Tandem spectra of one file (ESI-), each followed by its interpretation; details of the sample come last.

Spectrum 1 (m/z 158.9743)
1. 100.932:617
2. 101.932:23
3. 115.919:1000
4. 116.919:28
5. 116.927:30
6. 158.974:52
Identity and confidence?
Likely inorganic or metal-containing ion. Retention time: 843 s. Energy setting: 21.5.

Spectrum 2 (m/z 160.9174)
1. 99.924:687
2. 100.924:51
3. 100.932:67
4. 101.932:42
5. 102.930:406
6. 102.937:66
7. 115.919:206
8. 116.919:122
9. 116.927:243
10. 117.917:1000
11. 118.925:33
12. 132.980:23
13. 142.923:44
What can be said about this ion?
Likely inorganic or metal-containing ion. The spectrum may be mixed. Retention time: 843 s. Energy setting: 21.5.

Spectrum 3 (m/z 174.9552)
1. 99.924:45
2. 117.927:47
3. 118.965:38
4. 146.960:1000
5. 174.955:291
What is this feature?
Likely inorganic or metal-containing ion. Retention time: 843 s. Energy setting: 21.5.

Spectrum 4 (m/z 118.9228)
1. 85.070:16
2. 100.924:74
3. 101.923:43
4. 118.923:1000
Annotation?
Likely inorganic or metal-containing ion. This scan alone may not settle the call. The spectrum may be mixed. Retention time: 844 s. Energy setting: 21.5.

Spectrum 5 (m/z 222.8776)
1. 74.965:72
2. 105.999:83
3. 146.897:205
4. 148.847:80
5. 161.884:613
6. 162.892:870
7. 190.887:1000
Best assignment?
Likely inorganic or metal-containing ion. Retention time: 844 s. Energy setting: 21.5.

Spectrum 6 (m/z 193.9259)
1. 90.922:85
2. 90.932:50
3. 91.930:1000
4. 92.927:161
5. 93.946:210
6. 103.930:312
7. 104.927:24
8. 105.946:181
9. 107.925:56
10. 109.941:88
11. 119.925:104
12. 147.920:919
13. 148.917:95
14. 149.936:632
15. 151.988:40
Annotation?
Likely inorganic or metal-containing ion. Retention time: 845 s. Energy setting: 21.5.

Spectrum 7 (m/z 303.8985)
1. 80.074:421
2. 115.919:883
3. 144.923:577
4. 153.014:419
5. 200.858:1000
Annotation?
Likely inorganic or metal-containing ion. Retention time: 845 s. Energy setting: 21.5.

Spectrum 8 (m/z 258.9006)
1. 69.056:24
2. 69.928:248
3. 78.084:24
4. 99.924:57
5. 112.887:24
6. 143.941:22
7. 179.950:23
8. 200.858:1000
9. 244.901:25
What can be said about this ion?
Likely inorganic or metal-containing ion. This scan alone may not settle the call. Retention time: 845 s. Energy setting: 21.5.

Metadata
Species: Solanum lycopersicum
Acquired on: Thermo Q Exactive Plus Orbitrap
Sample: extract: isopropanol/chloroform/methanol lipid extraction; material: roots; treatment: hypoxia (48 h waterlogging); method: C30 reversed phase, negative mode; strain: Moneymaker; chromatography: Reversed phase; Thermo Accucore C30 (150 x 2.1mm,2.6um)
Title: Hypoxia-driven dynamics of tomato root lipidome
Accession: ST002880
